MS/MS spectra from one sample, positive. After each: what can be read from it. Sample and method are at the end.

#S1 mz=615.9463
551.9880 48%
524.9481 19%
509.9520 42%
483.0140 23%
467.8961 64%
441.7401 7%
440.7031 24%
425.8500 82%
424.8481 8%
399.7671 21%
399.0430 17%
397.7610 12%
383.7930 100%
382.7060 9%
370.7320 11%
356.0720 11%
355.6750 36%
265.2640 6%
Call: Likely inorganic or metal-containing ion. Eluted at 35.9 min.

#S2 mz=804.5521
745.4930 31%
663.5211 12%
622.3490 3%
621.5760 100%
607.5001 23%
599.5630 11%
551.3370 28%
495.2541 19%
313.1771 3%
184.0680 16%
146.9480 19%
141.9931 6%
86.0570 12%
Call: The ion is C44H80NNaO8P+. This scan alone may not settle the call. Eluted at 35.9 min.

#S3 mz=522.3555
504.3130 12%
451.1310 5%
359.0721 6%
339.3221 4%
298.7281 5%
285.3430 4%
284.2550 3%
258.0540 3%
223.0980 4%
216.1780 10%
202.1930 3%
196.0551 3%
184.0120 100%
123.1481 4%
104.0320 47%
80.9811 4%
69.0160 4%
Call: Ion formula probably C26H53NO7P+. Eluted at 35.9 min.

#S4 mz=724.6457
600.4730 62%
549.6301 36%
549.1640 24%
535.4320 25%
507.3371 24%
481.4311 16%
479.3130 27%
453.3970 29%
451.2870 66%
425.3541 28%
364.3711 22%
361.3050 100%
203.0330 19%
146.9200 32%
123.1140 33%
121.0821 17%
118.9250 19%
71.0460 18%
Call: Ion formula probably C44H86NO6+. Some main peaks are unassigned, so the spectrum may be mixed. Eluted at 35.9 min.

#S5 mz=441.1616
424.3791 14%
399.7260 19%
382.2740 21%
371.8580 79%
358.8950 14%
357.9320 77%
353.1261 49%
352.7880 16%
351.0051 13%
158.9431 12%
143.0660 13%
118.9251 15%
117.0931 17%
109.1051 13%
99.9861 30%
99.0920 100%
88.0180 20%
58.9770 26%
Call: No confident match or formula. Eluted at 35.9 min.

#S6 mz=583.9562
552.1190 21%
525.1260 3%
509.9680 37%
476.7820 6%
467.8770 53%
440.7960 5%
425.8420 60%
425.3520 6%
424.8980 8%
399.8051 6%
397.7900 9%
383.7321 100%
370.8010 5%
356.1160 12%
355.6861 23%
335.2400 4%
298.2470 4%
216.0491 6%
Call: Likely inorganic or metal-containing ion. Eluted at 35.9 min.

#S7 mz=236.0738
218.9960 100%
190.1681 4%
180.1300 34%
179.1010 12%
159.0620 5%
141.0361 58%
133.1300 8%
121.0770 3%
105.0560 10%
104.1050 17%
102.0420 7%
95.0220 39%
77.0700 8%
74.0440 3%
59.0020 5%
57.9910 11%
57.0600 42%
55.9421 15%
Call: Ion formula probably C12H14NO2S+. This scan alone may not settle the call. Some main peaks are unassigned, so the spectrum may be mixed. Eluted at 35.9 min.

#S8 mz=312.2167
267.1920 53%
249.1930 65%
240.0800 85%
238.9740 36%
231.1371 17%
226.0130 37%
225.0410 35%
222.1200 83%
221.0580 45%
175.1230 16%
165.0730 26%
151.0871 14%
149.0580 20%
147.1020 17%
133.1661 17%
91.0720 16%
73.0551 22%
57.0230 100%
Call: Ion formula probably C17H30NO4+. Some main peaks are unassigned, so the spectrum may be mixed. Eluted at 35.9 min.

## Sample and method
Species: Homo sapiens
Acquired on: Orbitrap Eclipse
Preparation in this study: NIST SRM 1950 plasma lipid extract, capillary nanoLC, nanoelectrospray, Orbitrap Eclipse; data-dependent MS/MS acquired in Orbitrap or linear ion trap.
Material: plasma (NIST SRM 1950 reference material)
Method: MS/MS in quadrupole linear ion trap
Project: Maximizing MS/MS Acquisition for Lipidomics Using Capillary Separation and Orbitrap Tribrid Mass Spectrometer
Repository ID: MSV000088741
